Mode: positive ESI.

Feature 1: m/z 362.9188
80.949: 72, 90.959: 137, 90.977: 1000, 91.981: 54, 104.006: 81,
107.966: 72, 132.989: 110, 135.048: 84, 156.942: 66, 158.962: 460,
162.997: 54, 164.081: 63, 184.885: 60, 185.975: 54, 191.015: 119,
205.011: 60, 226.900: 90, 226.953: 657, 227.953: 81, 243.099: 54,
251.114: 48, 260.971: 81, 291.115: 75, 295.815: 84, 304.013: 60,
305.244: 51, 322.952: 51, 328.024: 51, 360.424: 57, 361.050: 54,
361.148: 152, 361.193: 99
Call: Likely inorganic or metal-containing ion. A better scan would help confirm this. Estimated probability 0.69. RT 9.6 min.

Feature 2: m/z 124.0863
83.061: 10 C4H7N2+ (C2H3N lost), 107.060: 5 C6H7N2+ (NH3 lost), 124.087: 1000 precursor
Call: Ion formula C6H10N3+; adduct and structure open. Likely class: Diazines. A better scan would help confirm this. Estimated probability 0.94. RT 9.7 min.

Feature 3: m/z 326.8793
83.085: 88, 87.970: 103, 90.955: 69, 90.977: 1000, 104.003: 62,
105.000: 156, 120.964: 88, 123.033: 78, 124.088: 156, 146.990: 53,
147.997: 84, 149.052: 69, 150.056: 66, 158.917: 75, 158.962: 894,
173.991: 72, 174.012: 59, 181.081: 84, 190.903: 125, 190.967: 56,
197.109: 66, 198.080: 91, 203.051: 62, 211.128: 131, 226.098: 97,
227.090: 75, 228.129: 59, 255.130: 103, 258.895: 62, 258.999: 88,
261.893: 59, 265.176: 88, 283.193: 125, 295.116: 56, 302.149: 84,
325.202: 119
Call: Likely salt cluster ion: C2H6O6Cl2Na4K+. A better scan would help confirm this. Estimated probability 0.91. RT 9.7 min.

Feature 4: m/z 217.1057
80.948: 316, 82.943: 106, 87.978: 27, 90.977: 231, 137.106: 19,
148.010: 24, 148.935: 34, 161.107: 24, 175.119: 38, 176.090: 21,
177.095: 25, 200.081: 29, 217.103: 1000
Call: Likely inorganic or metal-containing ion. Estimated probability 0.80. RT 9.7 min.

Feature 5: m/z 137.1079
109.076: 69 C6H9N2+ (C2H4 lost), 119.052: 57, 137.107: 1000 precursor
Call: Likely formula C8H12N2 ([M+H]+, ion C8H13N2+). A better scan would help confirm this. Estimated probability 0.84. RT 9.7 min.
Structure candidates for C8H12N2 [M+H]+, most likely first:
  33% 2-ethyl-3,5-dimethylpyrazine, CCc1ncc(C)nc1C
  25% 3-Ethyl-2,5-dimethylpyrazine, CCc1nc(C)cnc1C
  6% 2,5-diethylpyrazine, CCc1cnc(CC)cn1
  36% not listed

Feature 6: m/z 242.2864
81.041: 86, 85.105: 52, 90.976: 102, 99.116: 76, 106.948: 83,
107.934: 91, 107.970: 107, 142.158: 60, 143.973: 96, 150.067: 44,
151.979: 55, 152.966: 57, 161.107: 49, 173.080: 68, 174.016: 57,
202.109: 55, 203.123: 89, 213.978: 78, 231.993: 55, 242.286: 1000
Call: Best ion formula, uncertain: C16H36N+. A better scan would help confirm this. RT 9.7 min.

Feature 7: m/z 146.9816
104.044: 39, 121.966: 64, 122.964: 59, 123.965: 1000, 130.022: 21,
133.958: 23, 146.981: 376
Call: Likely inorganic or metal-containing ion. Estimated probability 0.80. RT 9.7 min.

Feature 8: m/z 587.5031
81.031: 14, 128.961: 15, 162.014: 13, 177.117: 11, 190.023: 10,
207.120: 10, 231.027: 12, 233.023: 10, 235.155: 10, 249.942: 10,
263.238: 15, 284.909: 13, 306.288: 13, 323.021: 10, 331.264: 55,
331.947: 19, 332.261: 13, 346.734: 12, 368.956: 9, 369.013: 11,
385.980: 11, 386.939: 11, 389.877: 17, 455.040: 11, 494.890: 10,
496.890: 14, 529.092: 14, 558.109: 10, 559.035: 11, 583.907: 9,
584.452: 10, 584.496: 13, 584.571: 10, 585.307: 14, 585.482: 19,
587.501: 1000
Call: Best ion formula, uncertain: C38H67O4+. RT 9.7 min.

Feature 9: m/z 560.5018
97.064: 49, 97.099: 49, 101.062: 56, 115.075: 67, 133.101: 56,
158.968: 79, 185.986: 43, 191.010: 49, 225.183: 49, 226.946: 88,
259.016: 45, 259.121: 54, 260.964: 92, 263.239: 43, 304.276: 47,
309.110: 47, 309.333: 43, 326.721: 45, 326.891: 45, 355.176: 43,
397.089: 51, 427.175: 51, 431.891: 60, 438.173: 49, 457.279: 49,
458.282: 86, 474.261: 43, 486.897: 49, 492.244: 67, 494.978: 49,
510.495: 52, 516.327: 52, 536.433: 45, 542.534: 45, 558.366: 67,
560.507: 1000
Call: Best ion formula, uncertain: C36H66NO3+. A better scan would help confirm this. RT 9.7 min.

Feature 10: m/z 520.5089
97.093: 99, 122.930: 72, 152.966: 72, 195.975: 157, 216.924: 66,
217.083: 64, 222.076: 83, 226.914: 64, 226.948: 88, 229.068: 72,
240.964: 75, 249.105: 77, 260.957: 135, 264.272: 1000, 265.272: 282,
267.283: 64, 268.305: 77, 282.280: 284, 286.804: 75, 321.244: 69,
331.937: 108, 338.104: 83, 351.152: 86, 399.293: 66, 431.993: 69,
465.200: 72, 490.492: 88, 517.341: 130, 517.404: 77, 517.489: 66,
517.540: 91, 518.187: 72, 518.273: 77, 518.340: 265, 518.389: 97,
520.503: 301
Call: Ion formula C34H66NO2+; adduct and structure open. Much of the strong signal is not assigned to this ion. RT 9.8 min.

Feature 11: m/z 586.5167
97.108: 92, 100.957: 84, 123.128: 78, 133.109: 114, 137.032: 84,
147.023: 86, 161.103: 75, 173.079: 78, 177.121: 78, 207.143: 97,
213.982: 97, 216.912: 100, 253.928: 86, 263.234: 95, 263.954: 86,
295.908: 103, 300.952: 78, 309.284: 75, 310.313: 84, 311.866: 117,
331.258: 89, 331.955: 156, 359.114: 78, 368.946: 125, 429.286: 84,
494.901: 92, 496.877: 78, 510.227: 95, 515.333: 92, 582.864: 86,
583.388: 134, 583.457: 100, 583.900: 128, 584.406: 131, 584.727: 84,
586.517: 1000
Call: Ion formula C36H69NNaO3+; adduct and structure open. Another ion of the same compound would help confirm this. RT 9.8 min.

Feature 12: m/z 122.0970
82.065: 121 C5H8N+ (C3H4 lost), 83.057: 109, 122.096: 1000 precursor
Call: Likely formula C8H11N ([M+H]+, ion C8H12N+). A better scan would help confirm this. Estimated probability 0.78. RT 9.8 min.
Structure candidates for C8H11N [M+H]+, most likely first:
  4% 9-azabicyclo[3.3.1]nona-1(9),3-diene, C1=CC2CCCC(=N2)C1
  4% CC1C=CN2CC=CC12 (in silico)
  3% octa-2,5,7-trien-1-imine, C=CC=CCC=CC=N
  89% not listed

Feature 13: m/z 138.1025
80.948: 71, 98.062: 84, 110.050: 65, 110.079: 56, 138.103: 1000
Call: Best ion formula, uncertain: C7H12N3+. RT 9.9 min.

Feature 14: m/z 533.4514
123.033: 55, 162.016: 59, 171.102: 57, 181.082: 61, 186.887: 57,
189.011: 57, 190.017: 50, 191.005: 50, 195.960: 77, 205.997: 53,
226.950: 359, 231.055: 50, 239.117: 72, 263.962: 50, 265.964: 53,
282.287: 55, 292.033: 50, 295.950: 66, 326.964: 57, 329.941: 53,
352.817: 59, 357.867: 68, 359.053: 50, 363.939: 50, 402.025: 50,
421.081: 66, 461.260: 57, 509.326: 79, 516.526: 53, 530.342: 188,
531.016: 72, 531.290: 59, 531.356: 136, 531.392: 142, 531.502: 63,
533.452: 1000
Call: Ion formula C32H62NaO4+; adduct and structure open. Another ion of the same compound would help confirm this. RT 10.0 min.

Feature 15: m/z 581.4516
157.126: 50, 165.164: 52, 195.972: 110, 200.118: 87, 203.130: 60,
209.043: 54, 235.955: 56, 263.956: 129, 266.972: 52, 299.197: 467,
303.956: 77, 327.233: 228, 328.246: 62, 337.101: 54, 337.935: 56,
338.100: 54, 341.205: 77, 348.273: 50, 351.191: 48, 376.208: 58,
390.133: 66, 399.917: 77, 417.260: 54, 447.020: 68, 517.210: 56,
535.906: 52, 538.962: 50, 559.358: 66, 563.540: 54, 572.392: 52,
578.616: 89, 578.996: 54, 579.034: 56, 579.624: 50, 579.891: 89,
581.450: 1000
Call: Best ion formula, uncertain: C36H62NaO4+. A better scan would help confirm this. RT 10.0 min.

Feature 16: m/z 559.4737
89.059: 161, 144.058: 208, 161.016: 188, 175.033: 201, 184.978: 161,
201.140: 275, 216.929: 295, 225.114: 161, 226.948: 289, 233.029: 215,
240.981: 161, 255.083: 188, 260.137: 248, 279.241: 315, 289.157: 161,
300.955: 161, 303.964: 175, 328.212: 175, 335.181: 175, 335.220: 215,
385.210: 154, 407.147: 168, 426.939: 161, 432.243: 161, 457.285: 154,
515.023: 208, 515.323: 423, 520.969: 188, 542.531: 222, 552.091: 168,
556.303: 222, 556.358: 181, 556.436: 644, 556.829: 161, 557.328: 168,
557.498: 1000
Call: Best ion formula, uncertain: C36H63O4+. A better scan would help confirm this. RT 10.0 min.

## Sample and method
Source: Homo sapiens
Instrument: impact
Study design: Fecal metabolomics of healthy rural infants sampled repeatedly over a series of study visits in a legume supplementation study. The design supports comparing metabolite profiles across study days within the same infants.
Time: day 0
Method: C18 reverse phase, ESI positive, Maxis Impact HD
Clinical group: healthy
Material: feces
Extract: ethanol-water (9:1)
Study: Malawi Legume Study
Keywords: Stool, metabolomics
Accession: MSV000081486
